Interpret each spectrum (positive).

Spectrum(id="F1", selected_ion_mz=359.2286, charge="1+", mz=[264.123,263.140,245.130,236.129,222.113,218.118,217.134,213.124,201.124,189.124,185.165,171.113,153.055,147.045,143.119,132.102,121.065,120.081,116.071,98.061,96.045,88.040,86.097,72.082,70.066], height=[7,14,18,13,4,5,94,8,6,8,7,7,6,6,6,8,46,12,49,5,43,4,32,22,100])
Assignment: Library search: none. Candidate ion formulas, none certain: C16H31N4O5+ 0.37. Low-mass fragments fit 153.055 C8H9O3+, 143.119 C7H15N2O+, 132.102 C6H14NO2+, 121.065 C8H9O+, 120.081 C8H10N+, 116.071 C5H10NO2+, 98.061 C5H8NO+, 96.045 C5H6NO+, 86.097 C5H12N+, 72.082 C4H10N+, 70.066 C4H8N+. Often a marker: 86.097 (leucine or isoleucine immonium), 70.066 (proline immonium); isomers are possible. RT 7.4 min.

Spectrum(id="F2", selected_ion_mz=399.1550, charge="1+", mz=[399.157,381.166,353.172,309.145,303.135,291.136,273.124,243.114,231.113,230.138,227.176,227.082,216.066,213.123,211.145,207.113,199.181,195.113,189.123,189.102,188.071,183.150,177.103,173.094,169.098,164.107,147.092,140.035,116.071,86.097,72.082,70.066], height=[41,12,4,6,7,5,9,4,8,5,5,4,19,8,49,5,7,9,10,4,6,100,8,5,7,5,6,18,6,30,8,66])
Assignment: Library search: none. Candidate ion formulas, none certain: C21H23N2O6+ 0.70. Top candidate: [M+H]+ of C21H22N2O6. Under C21H23N2O6+: main product ions: 303.135 C16H19N2O4+, 291.136 C15H19N2O4+, 273.124 C15H17N2O3+, 243.114 C14H15N2O2+, 231.113 C13H15N2O2+, 227.082 C13H11N2O2+, 216.066 C12H10NO3+, 207.113 C11H15N2O2+, 195.113 C10H15N2O2+, 188.071 C11H10NO2+, 177.103 C10H13N2O+, 173.094 C7H13N2O3+, 169.098 C8H13N2O2+, 164.107 C10H14NO+, 147.092 C9H11N2+, 140.035 C6H6NO3+, 116.071 C5H10NO2+, 86.097 C5H12N+, 72.082 C4H10N+, 70.066 C4H8N+. RT 7.4 min.

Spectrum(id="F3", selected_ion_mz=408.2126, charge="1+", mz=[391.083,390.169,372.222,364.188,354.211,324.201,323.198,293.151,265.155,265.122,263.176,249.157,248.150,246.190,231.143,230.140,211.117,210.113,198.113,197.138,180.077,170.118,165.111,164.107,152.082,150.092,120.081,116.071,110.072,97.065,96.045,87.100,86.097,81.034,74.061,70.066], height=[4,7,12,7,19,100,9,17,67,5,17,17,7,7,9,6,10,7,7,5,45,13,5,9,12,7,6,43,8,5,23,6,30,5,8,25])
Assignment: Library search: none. No formula scored well. Low-mass fragments fit 170.118 C9H16NO2+, 152.082 C7H10N3O+, 150.092 C9H12NO+, 120.081 C8H10N+, 116.071 C5H10NO2+, 110.072 C5H8N3+, 97.065 C6H9O+, 96.045 C5H6NO+, 86.097 C5H12N+, 81.034 C5H5O+, 74.061 C3H8NO+, 70.066 C4H8N+. Often a marker: 86.097 (leucine or isoleucine immonium), 70.066 (proline immonium); isomers are possible. RT 7.4 min.

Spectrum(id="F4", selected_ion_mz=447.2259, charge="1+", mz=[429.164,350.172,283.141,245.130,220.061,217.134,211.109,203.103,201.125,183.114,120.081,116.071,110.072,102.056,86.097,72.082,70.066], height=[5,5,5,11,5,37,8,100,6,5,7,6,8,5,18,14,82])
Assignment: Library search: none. No formula scored well. Low-mass fragments fit 120.081 C8H10N+, 116.071 C5H10NO2+, 110.072 C5H8N3+, 86.097 C5H12N+, 72.082 C4H10N+, 70.066 C4H8N+. Often a marker: 86.097 (leucine or isoleucine immonium), 70.066 (proline immonium); isomers are possible. RT 7.4 min.

Spectrum(id="F5", selected_ion_mz=384.2496, charge="1+", mz=[253.155,231.143,225.161,213.124,208.061,177.055,144.102,126.092,116.071,109.029,86.097,81.034,72.082,70.066], height=[9,5,100,5,8,8,6,14,7,4,10,4,9,15], ann=["C13H21N2O3+","","C12H21N2O2+","C10H17N2O3+","C10H10NO4+","C10H9O3+","C7H14NO2+","C7H12NO+","C5H10NO2+","C6H5O2+","C5H12N+","C5H5O+","C4H10N+","C4H8N+"])
Assignment: Likely formula C19H33N3O5 ([M+H]+, ion C19H34N3O5+). (p = 0.82). RT 7.4 min.

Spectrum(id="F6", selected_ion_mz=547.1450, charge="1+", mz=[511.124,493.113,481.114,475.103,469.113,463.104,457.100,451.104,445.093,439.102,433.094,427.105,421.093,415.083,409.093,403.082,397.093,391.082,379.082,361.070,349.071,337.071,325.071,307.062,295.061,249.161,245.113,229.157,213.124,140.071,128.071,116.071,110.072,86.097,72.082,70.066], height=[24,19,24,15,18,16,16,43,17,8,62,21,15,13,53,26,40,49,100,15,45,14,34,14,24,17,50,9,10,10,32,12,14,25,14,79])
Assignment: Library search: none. No formula scored well. Low-mass fragments fit 140.071 C7H10NO2+, 128.071 C6H10NO2+, 116.071 C5H10NO2+, 110.072 C5H8N3+, 86.097 C5H12N+, 72.082 C4H10N+, 70.066 C4H8N+. Often a marker: 86.097 (leucine or isoleucine immonium), 70.066 (proline immonium); isomers are possible. RT 7.4 min.

Spectrum(id="F7", selected_ion_mz=276.1441, charge="1+", mz=[259.110,258.111,258.075,249.122,234.075,232.097,231.114,230.140,230.082,212.128,208.060,202.086,178.086,166.086,164.107,154.050,149.060,147.091,144.102,144.066,142.049,132.102,132.030,131.049,127.039,126.056,120.081,99.045,98.060,97.029,88.040,86.097,84.081,84.045,81.034,70.066], height=[31,82,17,10,10,8,37,100,52,12,8,11,9,10,9,34,20,12,20,29,9,14,15,12,8,20,58,16,10,48,34,46,9,21,20,25], ann=["","C12H18O6+•","","","","","","C11H20NO4+ loss of CH2O2","","","","","","","","","C9H9O2+","","C7H14NO2+","C6H10NO3+","","C6H14NO2+","C4H6NO4+","C9H7O+","C6H7O3+","C6H8NO2+","C8H10N+","C5H7O2+","C5H8NO+","C5H5O2+","C3H6NO2+","C5H12N+","C5H10N+","C4H6NO+","C5H5O+","C4H8N+"])
Assignment: Best ion formula, uncertain: C12H22NO6+. This ion alone may not settle the call. (p = 0.85). RT 7.4 min.

Spectrum(id="F8", selected_ion_mz=404.2389, charge="1+", mz=[309.182,275.078,273.145,245.150,245.114,231.171,227.140,199.144,194.118,177.056,173.093,166.123,158.118,156.066,146.082,144.102,130.087,116.071,110.072,100.076,97.029,86.097,84.045,81.034,72.082,70.066], height=[5,5,4,43,28,5,9,5,9,5,4,24,5,9,100,8,9,6,7,13,5,24,5,6,50,34], ann=["C16H25N2O4+ loss of C2H9NO3","","","C11H21N2O4+","C10H17N2O5+","C11H23N2O3+","C11H19N2O3+","","C11H16NO2+","C10H9O3+","C7H13N2O3+","C10H16NO+","C8H16NO2+","C7H10NO3+","C6H12NO3+","C7H14NO2+","C6H12NO2+","C5H10NO2+","C5H8N3+","C5H10NO+","C5H5O2+","C5H12N+","C4H6NO+","C5H5O+","C4H10N+","C4H8N+"])
Assignment: Likely formula C18H33N3O7 ([M+H]+, ion C18H34N3O7+). (p = 0.82). RT 7.4 min.

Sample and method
Source given for the study: cereal vinegar sediment (food)
Instrument: Q Exactive HF-X
Material: cereal vinegar sediment
Method: positive mode, HSS T3, Q Exactive HF-X
Extract: 80% methanol
Study: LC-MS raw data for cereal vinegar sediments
